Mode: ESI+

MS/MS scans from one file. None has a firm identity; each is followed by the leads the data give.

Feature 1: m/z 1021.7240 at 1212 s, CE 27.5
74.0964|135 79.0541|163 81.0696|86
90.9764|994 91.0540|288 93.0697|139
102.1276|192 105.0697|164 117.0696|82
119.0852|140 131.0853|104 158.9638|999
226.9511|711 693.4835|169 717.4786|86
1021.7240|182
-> Ion formula C67H98NaO6+; adduct and structure open. This ion alone may not settle the call. Some main peaks are unassigned, so the spectrum may be mixed.

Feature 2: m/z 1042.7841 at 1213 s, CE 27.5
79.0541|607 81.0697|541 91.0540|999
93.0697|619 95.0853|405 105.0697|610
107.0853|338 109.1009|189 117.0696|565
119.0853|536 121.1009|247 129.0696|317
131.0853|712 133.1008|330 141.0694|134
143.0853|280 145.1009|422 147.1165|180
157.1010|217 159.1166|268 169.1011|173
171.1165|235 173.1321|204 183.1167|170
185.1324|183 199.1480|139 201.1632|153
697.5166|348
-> Likely formula C69H100O6 ([M+NH4]+, ion C69H104NO6+). Class: Glycerolipids. Estimated probability 0.86.
Peak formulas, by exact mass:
79.0541: C6H7+
81.0697: C6H9+
91.0540: C7H7+
93.0697: C7H9+
95.0853: C7H11+
105.0697: C8H9+
107.0853: C8H11+
109.1009: C8H13+
117.0696: C9H9+
119.0853: C9H11+
121.1009: C9H13+
129.0696: C10H9+
131.0853: C10H11+
133.1008: C10H13+
141.0694: C11H9+
143.0853: C11H11+
145.1009: C11H13+
147.1165: C11H15+
157.1010: C12H13+
159.1166: C12H15+
169.1011: C13H13+
171.1165: C13H15+
173.1321: C13H17+
183.1167: C14H15+
185.1324: C14H17+
199.1480: C15H19+
201.1632: C15H21+
697.5166: C47H69O4+

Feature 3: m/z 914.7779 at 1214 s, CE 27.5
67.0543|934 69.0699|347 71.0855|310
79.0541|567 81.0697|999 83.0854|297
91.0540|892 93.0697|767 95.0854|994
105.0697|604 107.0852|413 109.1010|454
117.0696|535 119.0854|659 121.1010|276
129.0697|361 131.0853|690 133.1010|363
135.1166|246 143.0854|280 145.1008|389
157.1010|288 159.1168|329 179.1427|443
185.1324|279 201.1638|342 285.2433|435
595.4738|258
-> Small ions: 159.1168 C12H15+, 157.1010 C12H13+, 145.1008 C11H13+, 143.0854 C11H11+, 135.1166 C10H15+, 133.1010 C10H13+, 131.0853 C10H11+, 129.0697 C10H9+, 121.1010 C9H13+, 119.0854 C9H11+, 117.0696 C9H9+, 109.1010 C8H13+, 107.0852 C8H11+, 105.0697 C8H9+, 95.0854 C7H11+, 93.0697 C7H9+, 91.0540 C7H7+, 83.0854 C6H11+, 81.0697 C6H9+, 79.0541 C6H7+, 71.0855 C5H11+, 69.0699 C5H9+, 67.0543 C5H7+. Often a marker: 91.0540 (benzyl or tropylium); isomers are possible. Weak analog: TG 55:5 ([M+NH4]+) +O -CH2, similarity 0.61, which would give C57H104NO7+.

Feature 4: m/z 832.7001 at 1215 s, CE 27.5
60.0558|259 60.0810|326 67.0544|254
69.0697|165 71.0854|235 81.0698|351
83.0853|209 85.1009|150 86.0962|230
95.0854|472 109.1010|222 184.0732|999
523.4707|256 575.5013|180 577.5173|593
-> Small ions: 109.1010 C8H13+, 95.0854 C7H11+, 86.0962 C5H12N+, 85.1009 C6H13+, 83.0853 C6H11+, 81.0698 C6H9+, 71.0854 C5H11+, 69.0697 C5H9+, 67.0544 C5H7+, 60.0810 C3H10N+.

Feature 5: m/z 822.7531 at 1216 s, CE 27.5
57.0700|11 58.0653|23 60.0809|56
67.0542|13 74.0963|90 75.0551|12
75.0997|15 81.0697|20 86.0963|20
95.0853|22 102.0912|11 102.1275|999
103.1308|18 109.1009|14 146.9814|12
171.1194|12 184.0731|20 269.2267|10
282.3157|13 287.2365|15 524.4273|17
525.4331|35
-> Tentative composition C51H100NO6+. Estimated probability 0.84.

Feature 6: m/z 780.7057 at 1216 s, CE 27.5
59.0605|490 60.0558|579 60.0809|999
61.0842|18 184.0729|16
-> Small ions: 60.0809 C3H10N+, 59.0605 C2H7N2+.

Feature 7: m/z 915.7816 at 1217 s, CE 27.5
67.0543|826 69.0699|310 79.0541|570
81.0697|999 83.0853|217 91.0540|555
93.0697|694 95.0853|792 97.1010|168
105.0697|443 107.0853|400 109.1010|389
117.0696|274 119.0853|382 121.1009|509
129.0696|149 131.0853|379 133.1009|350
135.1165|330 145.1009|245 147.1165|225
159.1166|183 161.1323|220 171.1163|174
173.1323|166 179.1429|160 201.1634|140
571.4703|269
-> Small ions: 173.1323 C13H17+, 171.1163 C13H15+, 161.1323 C12H17+, 159.1166 C12H15+, 147.1165 C11H15+, 145.1009 C11H13+, 135.1165 C10H15+, 133.1009 C10H13+, 131.0853 C10H11+, 129.0696 C10H9+, 121.1009 C9H13+, 119.0853 C9H11+, 117.0696 C9H9+, 109.1010 C8H13+, 107.0853 C8H11+, 105.0697 C8H9+, 97.1010 C7H13+, 95.0853 C7H11+, 93.0697 C7H9+, 91.0540 C7H7+, 83.0853 C6H11+, 81.0697 C6H9+, 79.0541 C6H7+, 69.0699 C5H9+, 67.0543 C5H7+. Often a marker: 91.0540 (benzyl or tropylium); isomers are possible.

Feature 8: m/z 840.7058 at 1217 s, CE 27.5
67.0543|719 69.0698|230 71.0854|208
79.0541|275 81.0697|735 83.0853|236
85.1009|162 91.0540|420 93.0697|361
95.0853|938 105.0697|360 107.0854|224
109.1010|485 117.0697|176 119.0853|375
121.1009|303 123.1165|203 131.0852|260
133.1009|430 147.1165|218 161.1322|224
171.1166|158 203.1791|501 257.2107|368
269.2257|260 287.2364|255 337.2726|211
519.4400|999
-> Likely formula C53H90O6 ([M+NH4]+, ion C53H94NO6+). Class: Glycerolipids. Estimated probability 0.92.
Peak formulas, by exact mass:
67.0543: C5H7+
69.0698: C5H9+
71.0854: C5H11+
79.0541: C6H7+
81.0697: C6H9+
83.0853: C6H11+
85.1009: C6H13+
91.0540: C7H7+
93.0697: C7H9+
95.0853: C7H11+
105.0697: C8H9+
107.0854: C8H11+
109.1010: C8H13+
117.0697: C9H9+
119.0853: C9H11+
121.1009: C9H13+
123.1165: C9H15+
131.0852: C10H11+
133.1009: C10H13+
147.1165: C11H15+
161.1322: C12H17+
171.1166: C13H15+
203.1791: C15H23+
257.2107: C15H29O3+
269.2257: C20H29+
287.2364: C20H31O+
337.2726: C21H37O3+
519.4400: C33H59O4+
